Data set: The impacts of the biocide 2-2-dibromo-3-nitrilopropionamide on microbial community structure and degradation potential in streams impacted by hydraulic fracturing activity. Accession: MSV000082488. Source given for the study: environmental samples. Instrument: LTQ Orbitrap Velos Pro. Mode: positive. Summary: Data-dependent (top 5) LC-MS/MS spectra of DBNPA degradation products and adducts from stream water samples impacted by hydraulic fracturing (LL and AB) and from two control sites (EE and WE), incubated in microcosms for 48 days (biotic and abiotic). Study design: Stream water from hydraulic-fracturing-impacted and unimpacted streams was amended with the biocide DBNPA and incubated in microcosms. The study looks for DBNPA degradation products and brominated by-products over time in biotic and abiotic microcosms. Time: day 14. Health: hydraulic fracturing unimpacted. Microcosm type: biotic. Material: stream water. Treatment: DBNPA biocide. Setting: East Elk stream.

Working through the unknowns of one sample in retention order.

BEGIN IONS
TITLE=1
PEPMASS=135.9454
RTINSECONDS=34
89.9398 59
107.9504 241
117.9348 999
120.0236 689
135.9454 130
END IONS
Reads as inorganic or metal-containing ion.

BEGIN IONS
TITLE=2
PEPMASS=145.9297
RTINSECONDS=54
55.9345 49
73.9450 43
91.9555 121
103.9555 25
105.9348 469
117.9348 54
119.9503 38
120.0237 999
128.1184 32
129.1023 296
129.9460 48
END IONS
Reads as inorganic or metal-containing ion.

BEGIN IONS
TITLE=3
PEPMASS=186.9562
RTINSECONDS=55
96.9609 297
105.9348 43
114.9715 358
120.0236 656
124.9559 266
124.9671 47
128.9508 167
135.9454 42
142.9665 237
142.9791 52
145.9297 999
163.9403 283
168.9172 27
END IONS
Reads as inorganic or metal-containing ion.

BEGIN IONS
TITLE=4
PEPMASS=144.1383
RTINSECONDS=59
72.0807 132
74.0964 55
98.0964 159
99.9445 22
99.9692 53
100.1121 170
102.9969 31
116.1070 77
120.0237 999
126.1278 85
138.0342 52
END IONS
Ion formula probably C8H18NO+. This spectrum alone may not be enough to confirm it. Much of the strong signal is not assigned to this ion.

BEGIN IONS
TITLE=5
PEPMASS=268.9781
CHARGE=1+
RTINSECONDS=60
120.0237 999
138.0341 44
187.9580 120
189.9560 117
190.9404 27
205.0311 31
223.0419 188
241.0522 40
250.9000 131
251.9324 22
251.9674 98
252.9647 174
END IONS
Reads as inorganic or metal-containing ion. A better scan would help confirm this.

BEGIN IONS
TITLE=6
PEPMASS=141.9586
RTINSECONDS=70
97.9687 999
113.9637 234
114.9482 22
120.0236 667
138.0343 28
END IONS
Reads as inorganic or metal-containing ion.

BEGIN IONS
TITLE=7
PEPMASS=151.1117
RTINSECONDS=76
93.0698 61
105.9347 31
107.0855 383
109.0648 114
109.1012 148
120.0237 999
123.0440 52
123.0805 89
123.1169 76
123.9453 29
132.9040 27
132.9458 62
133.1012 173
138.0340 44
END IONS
Composition C10H15O+; not identified further. Much of the strong signal is not assigned to this ion.

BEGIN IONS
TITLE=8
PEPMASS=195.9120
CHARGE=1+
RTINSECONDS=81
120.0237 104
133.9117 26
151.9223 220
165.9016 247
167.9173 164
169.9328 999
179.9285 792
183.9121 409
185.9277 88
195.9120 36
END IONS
Reads as inorganic or metal-containing ion.

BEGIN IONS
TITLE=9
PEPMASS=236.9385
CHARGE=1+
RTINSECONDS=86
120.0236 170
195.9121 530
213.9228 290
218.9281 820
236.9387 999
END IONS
Reads as inorganic or metal-containing ion.

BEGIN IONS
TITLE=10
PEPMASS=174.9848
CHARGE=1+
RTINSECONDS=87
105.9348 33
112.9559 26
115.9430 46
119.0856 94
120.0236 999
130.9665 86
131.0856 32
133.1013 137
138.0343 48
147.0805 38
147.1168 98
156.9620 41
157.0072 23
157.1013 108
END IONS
No confident match or formula.

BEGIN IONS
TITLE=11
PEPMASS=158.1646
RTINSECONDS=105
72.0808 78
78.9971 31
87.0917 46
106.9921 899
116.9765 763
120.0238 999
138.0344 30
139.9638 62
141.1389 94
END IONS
Ion formula probably C8H20N3+. Much of the strong signal is not assigned to this ion.

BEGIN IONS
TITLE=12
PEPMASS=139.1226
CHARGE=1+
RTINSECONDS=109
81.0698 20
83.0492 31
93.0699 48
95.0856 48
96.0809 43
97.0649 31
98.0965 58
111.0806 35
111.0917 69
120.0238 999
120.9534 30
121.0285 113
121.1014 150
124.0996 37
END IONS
Ion formula probably C8H15N2+. Much of the strong signal is not assigned to this ion.

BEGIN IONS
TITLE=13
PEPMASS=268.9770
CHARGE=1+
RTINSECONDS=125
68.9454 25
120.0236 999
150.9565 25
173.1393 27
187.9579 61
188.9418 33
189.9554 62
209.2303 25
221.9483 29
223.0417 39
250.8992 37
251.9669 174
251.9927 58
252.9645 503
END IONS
Reads as inorganic or metal-containing ion. A better scan would help confirm this.

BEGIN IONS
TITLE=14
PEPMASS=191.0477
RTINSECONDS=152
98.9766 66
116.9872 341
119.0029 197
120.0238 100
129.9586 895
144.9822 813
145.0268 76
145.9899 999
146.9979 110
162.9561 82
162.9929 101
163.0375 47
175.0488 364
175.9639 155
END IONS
Reads as metal adduct ion.

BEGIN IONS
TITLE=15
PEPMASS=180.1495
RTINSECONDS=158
84.9243 33
88.9374 34
109.0762 46 C6H9N2+ (loss of C4H9N)
120.0238 117
122.0966 94 C8H12N+ (loss of C2H6N2)
135.9157 34
136.0063 48
137.1074 941 C8H13N2+ (loss of C2H5N)
139.1231 179 C8H15N2+ (loss of C2H3N)
144.0352 43
150.0279 62
152.9299 46
153.0274 39
163.1230 999 C10H15N2+ (loss of NH3)
END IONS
Likely formula C10H17N3 ([M+H]+, ion C10H18N3+).

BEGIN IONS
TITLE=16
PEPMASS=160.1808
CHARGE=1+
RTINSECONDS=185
54.0097 21
72.0807 572 C4H10N+ (loss of C4H12N2)
80.9836 23
89.1073 236 C4H13N2+ (loss of C4H9N)
120.0237 233
126.1278 900
136.0058 39
136.0923 21
142.0298 111
142.0445 29
143.1544 999 C8H19N2+ (loss of NH3)
END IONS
Ion formula probably C8H22N3+. This spectrum alone may not be enough to confirm it.

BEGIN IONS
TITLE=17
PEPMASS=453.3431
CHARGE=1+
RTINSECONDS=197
209.1649 378 C12H21N2O+
210.1489 80 C12H20NO2+
210.1682 73
226.1914 121 C12H24N3O+
227.1948 27
326.2802 30
336.2281 237 C18H30N3O3+
337.2314 93
343.3067 30
417.3225 54 C24H41N4O2+ (loss of 2 H2O)
418.3255 30
435.3331 997 C24H43N4O3+ (loss of H2O)
436.3364 999
END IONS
Composition C24H45N4O4+; not identified further.

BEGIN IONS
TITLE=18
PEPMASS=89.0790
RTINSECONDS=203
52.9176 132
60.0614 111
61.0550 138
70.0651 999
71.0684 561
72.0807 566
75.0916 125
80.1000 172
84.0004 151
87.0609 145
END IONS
Ion formula probably C4H10NO+. The selected precursor is its M+1 isotope peak.

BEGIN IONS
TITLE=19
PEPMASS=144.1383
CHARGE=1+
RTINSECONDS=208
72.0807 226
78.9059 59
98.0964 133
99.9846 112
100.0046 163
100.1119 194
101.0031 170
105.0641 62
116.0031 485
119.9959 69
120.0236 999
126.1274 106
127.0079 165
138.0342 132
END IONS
Likely formula C8H17NO ([M+H]+, ion C8H18NO+). Much of the strong signal is not assigned to this ion.

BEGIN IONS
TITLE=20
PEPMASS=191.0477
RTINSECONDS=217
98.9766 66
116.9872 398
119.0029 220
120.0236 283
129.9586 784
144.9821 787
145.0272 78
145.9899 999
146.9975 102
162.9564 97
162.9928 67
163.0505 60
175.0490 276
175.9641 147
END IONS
Reads as metal adduct ion.

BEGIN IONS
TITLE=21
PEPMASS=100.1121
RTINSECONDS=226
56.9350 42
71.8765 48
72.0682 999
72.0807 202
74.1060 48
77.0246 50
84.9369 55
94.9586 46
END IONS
Losses from the precursor: C2H4 to 72.0807.

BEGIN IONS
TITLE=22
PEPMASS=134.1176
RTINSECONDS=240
58.0647 35
71.9636 31
72.0807 311 C4H10N+ (loss of C2H6O2)
80.9147 30
84.8690 32
99.8853 28
102.8675 29
106.0080 158
116.1070 999 C6H14NO+ (loss of H2O)
116.9424 35
120.0237 161
END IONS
Ion formula probably C6H16NO2+. This spectrum alone may not be enough to confirm it.

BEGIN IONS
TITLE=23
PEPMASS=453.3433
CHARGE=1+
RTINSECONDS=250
209.1649 112 C12H21N2O+
210.1489 25
226.1914 44 C12H24N3O+
336.2281 104 C18H30N3O3+
417.3225 24
435.3329 999 C24H43N4O3+ (loss of H2O)
END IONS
Tentatively O=C1CCCCC(=O)NCCCCCCNC(=O)CCCCC(=O)NCCCCCCN1 (C24H44N4O4, [M+H]+).
Ranked candidates for C24H44N4O4 [M+H]+: O=C1CCCCC(=O)NCCCCCCNC(=O)CCCCC(=O)NCCCCCCN1: 64%; O=C1CCCCCNC(=O)CCCCCNC(=O)CCCCCNC(=O)CCCCCN1: 8%; something else: 28%

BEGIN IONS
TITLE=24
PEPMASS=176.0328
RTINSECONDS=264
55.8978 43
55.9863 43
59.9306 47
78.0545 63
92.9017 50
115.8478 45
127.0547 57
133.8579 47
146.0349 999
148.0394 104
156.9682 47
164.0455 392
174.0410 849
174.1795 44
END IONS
Not annotated.

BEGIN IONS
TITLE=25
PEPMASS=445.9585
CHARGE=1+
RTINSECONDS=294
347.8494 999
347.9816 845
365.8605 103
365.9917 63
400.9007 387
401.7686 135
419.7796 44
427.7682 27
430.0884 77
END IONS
Reads as inorganic or metal-containing ion.

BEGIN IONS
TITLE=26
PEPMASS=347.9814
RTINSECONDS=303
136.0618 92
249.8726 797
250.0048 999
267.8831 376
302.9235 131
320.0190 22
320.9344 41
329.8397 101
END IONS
Losses from the precursor: C2H7N to 302.9235, H3PO4 to 250.0048.

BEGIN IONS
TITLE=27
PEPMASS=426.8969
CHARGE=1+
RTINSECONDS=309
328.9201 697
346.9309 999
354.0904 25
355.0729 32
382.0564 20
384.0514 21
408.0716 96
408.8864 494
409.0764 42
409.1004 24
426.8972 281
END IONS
Reads as inorganic or metal-containing ion.

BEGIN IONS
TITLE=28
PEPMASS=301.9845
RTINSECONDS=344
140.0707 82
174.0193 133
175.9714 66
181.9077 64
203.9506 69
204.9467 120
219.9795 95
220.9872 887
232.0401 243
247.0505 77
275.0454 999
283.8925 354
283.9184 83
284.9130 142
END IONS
Reads as inorganic or metal-containing ion.

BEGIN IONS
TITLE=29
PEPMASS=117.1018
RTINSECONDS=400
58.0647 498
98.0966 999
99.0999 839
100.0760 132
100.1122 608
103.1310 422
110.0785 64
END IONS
Likely formula C5H12N2O ([M+H]+, ion C5H13N2O+). Much of the strong signal is not assigned to this ion.
